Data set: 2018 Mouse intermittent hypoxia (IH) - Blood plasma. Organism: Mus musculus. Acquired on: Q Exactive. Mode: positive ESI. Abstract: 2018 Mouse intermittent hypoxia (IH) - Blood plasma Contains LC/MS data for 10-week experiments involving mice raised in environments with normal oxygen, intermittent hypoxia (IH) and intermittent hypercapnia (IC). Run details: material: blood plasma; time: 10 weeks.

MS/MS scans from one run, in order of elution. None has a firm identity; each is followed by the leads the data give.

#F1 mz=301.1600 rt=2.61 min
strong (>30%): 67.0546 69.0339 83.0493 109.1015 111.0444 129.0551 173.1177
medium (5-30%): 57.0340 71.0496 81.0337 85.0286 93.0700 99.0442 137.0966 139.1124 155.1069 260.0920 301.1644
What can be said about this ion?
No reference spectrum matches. Formula: undetermined. Low-mass fragments fit 173.1177 C9H17O3+, 155.1069 C9H15O2+, 139.1124 C9H15O+, 137.0966 C9H13O+, 129.0551 C6H9O3+, 111.0444 C6H7O2+, 109.1015 C8H13+, 99.0442 C5H7O2+, 93.0700 C7H9+, 85.0286 C4H5O2+, 83.0493 C5H7O+, 81.0337 C5H5O+, 71.0496 C4H7O+, 69.0339 C4H5O+, 67.0546 C5H7+, 57.0340 C3H5O+.

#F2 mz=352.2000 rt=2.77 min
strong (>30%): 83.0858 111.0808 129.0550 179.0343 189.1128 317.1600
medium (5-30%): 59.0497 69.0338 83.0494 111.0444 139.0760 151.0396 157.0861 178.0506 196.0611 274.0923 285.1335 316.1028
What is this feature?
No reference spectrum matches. Formula: undetermined. Low-mass fragments fit 157.0861 C8H13O3+, 139.0760 C8H11O2+, 129.0550 C6H9O3+, 111.0808 C7H11O+, 111.0444 C6H7O2+, 83.0858 C6H11+, 83.0494 C5H7O+, 69.0338 C4H5O+, 59.0497 C3H7O+.

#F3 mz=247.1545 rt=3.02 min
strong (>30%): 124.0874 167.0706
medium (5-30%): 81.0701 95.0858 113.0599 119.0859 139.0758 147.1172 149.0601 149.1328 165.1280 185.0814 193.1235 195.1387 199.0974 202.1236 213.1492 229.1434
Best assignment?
Tentative composition C12H23O5+. (p = 0.80).
Annotated peaks: m/z 81.0701 C6H9+ (C6H14O5 lost); m/z 95.0858 C7H11+ (C5H12O5 lost); m/z 113.0599 C6H9O2+ (C6H14O3 lost); m/z 119.0859 C9H11+ (C3H12O5 lost); m/z 147.1172 C11H15+ (CH8O5 lost); m/z 149.0601 C9H9O2+ (C3H14O3 lost); m/z 149.1328 C11H17+ (CH6O5 lost); m/z 165.1280 C11H17O+ (CH6O4 lost); m/z 167.0706 C9H11O3+ (C3H12O2 lost); m/z 185.0814 C9H13O4+ (C3H10O lost); m/z 193.1235 C12H17O2+ (3 H2O lost); m/z 199.0974 C10H15O4+ (C2H8O lost); m/z 229.1434 C12H21O4+ (H2O lost)
